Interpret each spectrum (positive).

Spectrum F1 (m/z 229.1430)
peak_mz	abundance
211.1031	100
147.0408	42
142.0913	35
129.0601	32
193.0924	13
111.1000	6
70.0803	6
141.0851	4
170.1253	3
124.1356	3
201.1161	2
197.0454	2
Ion formula probably C12H21O4+. A better scan would help confirm this. Some main peaks are unassigned, so the spectrum may be mixed. tR 3.8 min.

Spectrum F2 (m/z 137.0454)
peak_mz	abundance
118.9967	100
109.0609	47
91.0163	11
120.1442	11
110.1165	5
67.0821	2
Ion formula probably C5H5N4O+. A better scan would help confirm this. Some main peaks are unassigned, so the spectrum may be mixed. tR 3.8 min.

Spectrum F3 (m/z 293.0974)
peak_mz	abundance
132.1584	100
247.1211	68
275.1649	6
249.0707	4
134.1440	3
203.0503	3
Ion formula probably C10H17N2O8+. This ion alone may not settle the call. Some main peaks are unassigned, so the spectrum may be mixed. tR 3.8 min.

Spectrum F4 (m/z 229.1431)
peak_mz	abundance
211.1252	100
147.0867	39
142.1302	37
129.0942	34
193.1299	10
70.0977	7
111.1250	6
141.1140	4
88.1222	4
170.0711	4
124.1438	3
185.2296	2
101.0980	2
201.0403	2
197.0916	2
Ion formula probably C12H21O4+. A better scan would help confirm this. Some main peaks are unassigned, so the spectrum may be mixed. tR 3.8 min.

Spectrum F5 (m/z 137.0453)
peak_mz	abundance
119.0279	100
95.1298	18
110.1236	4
Ion formula probably C5H5N4O+. A better scan would help confirm this. Some main peaks are unassigned, so the spectrum may be mixed. tR 3.8 min.

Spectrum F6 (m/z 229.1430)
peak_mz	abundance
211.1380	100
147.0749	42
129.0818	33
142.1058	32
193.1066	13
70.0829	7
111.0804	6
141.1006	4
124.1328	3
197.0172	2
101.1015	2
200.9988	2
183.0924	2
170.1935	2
Ion formula probably C12H21O4+. A better scan would help confirm this. Some main peaks are unassigned, so the spectrum may be mixed. tR 3.8 min.

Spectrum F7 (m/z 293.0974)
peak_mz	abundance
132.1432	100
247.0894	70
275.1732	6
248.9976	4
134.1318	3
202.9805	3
Ion formula probably C10H17N2O8+. This ion alone may not settle the call. Some main peaks are unassigned, so the spectrum may be mixed. tR 3.8 min.

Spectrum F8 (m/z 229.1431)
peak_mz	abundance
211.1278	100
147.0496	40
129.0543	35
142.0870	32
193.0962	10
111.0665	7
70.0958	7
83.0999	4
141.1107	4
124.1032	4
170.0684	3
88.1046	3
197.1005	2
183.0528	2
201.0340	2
Ion formula probably C12H21O4+. A better scan would help confirm this. Some main peaks are unassigned, so the spectrum may be mixed. tR 3.9 min.

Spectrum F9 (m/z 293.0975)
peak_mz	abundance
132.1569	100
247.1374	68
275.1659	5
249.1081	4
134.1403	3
Ion formula probably C10H17N2O8+. This ion alone may not settle the call. Some main peaks are unassigned, so the spectrum may be mixed. tR 3.9 min.

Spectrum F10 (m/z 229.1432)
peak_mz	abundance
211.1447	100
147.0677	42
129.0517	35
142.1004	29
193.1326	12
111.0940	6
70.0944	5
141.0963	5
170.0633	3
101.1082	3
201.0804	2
Ion formula probably C12H21O4+. A better scan would help confirm this. Some main peaks are unassigned, so the spectrum may be mixed. tR 3.9 min.

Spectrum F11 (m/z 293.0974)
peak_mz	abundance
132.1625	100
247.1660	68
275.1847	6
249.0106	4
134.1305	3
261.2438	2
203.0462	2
Ion formula probably C10H17N2O8+. This ion alone may not settle the call. Some main peaks are unassigned, so the spectrum may be mixed. tR 3.9 min.

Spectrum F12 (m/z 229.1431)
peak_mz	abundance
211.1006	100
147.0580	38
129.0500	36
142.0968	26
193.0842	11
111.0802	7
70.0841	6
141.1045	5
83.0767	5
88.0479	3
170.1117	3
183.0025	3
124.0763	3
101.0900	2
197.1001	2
Ion formula probably C12H21O4+. A better scan would help confirm this. Some main peaks are unassigned, so the spectrum may be mixed. tR 3.9 min.

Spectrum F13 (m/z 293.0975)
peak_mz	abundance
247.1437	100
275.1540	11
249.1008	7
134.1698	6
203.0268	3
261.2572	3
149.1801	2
Ion formula probably C10H17N2O8+. This ion alone may not settle the call. Some main peaks are unassigned, so the spectrum may be mixed. tR 3.9 min.

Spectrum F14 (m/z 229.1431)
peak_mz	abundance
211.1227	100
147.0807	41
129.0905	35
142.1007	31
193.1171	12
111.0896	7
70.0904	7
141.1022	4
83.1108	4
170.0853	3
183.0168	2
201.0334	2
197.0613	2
Ion formula probably C12H21O4+. A better scan would help confirm this. Some main peaks are unassigned, so the spectrum may be mixed. tR 3.9 min.

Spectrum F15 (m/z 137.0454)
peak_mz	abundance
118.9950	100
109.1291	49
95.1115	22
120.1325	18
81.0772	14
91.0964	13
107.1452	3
Ion formula probably C5H5N4O+. A better scan would help confirm this. Some main peaks are unassigned, so the spectrum may be mixed. tR 3.9 min.

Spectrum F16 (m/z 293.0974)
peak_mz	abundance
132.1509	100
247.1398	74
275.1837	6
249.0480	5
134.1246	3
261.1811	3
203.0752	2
Ion formula probably C10H17N2O8+. This ion alone may not settle the call. Some main peaks are unassigned, so the spectrum may be mixed. tR 3.9 min.

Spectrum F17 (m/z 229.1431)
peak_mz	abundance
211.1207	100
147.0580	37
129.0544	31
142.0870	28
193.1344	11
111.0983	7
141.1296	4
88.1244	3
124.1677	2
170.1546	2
Ion formula probably C12H21O4+. A better scan would help confirm this. Some main peaks are unassigned, so the spectrum may be mixed. tR 3.9 min.

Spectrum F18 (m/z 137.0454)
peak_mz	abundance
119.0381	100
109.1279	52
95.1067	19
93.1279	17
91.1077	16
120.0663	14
Ion formula probably C5H5N4O+. A better scan would help confirm this. Some main peaks are unassigned, so the spectrum may be mixed. tR 3.9 min.

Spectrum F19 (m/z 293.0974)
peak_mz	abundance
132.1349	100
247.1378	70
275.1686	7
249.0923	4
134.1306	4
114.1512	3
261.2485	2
Ion formula probably C10H17N2O8+. This ion alone may not settle the call. Some main peaks are unassigned, so the spectrum may be mixed. tR 3.9 min.

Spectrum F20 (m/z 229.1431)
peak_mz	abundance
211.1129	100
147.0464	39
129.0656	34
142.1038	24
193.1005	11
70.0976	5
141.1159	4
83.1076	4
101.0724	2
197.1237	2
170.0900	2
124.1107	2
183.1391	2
Ion formula probably C12H21O4+. A better scan would help confirm this. Some main peaks are unassigned, so the spectrum may be mixed. tR 3.9 min.

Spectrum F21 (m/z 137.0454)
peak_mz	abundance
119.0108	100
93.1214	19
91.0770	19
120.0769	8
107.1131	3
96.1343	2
Ion formula probably C5H5N4O+. A better scan would help confirm this. Estimated probability 0.70. tR 4.0 min.
Structure candidates for C5H4N4O [M+H]+, most likely first: 0.17 Allopurinol, Oc1ncnc2n[nH]cc12; 0.03 Hypoxanthine, Oc1ncnc2nc[nH]c12; 0.80 not listed

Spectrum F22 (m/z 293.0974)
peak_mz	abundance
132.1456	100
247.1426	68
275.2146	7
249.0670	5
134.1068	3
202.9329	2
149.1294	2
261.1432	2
Ion formula probably C10H17N2O8+. This ion alone may not settle the call. Some main peaks are unassigned, so the spectrum may be mixed. tR 4.0 min.

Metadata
Source: Homo sapiens
Acquired on: LTQ Orbitrap Velos (Thermo Scientific)
Material: maternal plasma
Study: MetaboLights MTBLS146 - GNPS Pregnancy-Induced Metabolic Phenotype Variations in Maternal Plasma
Keywords: Homo sapiens
